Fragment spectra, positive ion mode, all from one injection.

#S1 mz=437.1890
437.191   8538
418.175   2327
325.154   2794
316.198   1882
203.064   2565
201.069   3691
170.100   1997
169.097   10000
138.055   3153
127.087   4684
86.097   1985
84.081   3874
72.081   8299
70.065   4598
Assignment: Low-mass fragments fit 86.097 C5H12N+, 84.081 C5H10N+, 72.081 C4H10N+, 70.065 C4H8N+. Formula candidates: C19H30N2NaO8+ (91% of fragment height). Eluted at 0.5 min.

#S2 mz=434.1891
434.189   10000 [C17H32N5O4S2+ (precursor)]
416.179   651 [C17H30N5O3S2+]
323.157   1165 [C12H27N4O2S2+]
306.130   641 [C12H24N3O2S2+]
240.171   479 [C12H22N3O2+]
235.057   485
201.069   2396
183.113   443 [C9H15N2O2+]
169.097   3860 [C8H13N2O2+]
137.046   1583
127.087   1420 [C6H11N2O+]
112.039   437 [C5H6NO2+]
72.081   1987 [C4H10N+]
70.065   753 [C4H8N+]
Assignment: C17H32N5O4S2+; most likely C17H31N5O4S2 as [M+H]+. No structure assigned. Likely class: Carboxylic acids and derivatives. Estimated probability 0.87. Eluted at 0.4 min.

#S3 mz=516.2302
264.144   2415 [C11H22NO6+]
247.137   1140
246.134   9819 [C11H20NO5+]
229.127   425
228.123   3379 [C11H18NO4+]
218.139   1986 [C10H20NO4+]
201.132   470
200.128   4417 [C10H18NO3+]
182.118   603 [C10H16NO2+]
138.050   446
137.046   10000
132.102   577 [C6H14NO2+]
131.058   427
86.097   1115 [C5H12N+]
Assignment: Best ion formula, uncertain: C20H38NO14+. A better scan would help confirm this. Estimated probability 0.77. Eluted at 0.4 min.

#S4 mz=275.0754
229.071   4036 [C9H10N4NaO2+]
211.060   4001 [C9H8N4NaO+]
193.050   2397
181.050   3159
163.039   5010
157.050   2827
144.066   2238 [C6H10NO3+]
143.118   2441
139.039   2018 [C7H7O3+]
138.055   10000 [C7H8NO2+]
130.086   2410
126.055   2043 [C6H8NO2+]
86.097   3032
84.081   2832 [C5H10N+]
Assignment: C10H12N4NaO4+; most likely C10H12N4O4 as [M+Na]+. No structure assigned. A better scan would help confirm this. Estimated probability 0.83. Eluted at 0.5 min.
Ranked candidates for C10H12N4O4 [M+Na]+: Deoxyinosine, O=c1[nH]cnc2c1ncn2C1CC(O)C(CO)O1 0.23 | not listed 0.77

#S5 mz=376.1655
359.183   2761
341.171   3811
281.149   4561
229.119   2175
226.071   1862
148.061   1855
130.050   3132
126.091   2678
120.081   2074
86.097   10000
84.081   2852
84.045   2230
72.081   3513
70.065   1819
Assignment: Low-mass fragments fit 130.050 C5H8NO3+, 120.081 C8H10N+, 86.097 C5H12N+, 84.081 C5H10N+, 84.045 C4H6NO+, 72.081 C4H10N+, 70.065 C4H8N+. Eluted at 0.5 min.

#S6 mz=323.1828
305.113   732
265.137   325
264.134   1976 [C13H18N3O3+]
238.155   465 [C12H20N3O2+]
219.077   399
132.102   540 [C6H14NO2+]
127.087   4026 [C6H11N2O+]
86.097   677 [C5H12N+]
84.081   857 [C5H10N+]
72.081   319
60.056   10000
58.066   873 [C3H8N+]
Assignment: Best ion formula, uncertain: C14H23N6O3+. Estimated probability 0.58. Eluted at 0.4 min.

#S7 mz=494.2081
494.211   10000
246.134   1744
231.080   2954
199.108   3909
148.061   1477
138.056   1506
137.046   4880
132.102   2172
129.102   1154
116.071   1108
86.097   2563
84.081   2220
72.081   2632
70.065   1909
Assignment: Low-mass fragments fit 138.056 C7H8NO2+, 116.071 C5H10NO2+, 86.097 C5H12N+, 84.081 C5H10N+, 72.081 C4H10N+, 70.065 C4H8N+. Eluted at 0.5 min.

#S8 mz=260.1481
260.149   1142 [C12H22NO5+ (precursor)]
242.138   1235 [C12H20NO4+]
242.066   1207
214.144   3032 [C11H20NO3+]
206.045   1931
157.134   2703
148.061   1238 [C5H10NO4+]
130.086   1213 [C6H12NO2+]
129.102   1764
127.050   3955
116.071   1567 [C5H10NO2+]
86.097   10000 [C5H12N+]
84.081   6177 [C5H10N+]
72.081   1279 [C4H10N+]
Assignment: C12H22NO5+; most likely C12H21NO5 as [M+H]+. No structure assigned. Likely class: Carboxylic acids and derivatives. A better scan would help confirm this. Estimated probability 0.89. Eluted at 0.5 min.

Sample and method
Source: Mus musculus
Acquired on: Q Exactive
Study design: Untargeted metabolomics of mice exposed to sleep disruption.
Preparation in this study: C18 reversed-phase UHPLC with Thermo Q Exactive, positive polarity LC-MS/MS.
Treatment: sleep disruption (group not specified)
Method: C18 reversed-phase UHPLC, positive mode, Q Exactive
Strain: C57BL/6N
Project: ONR MouseStudy
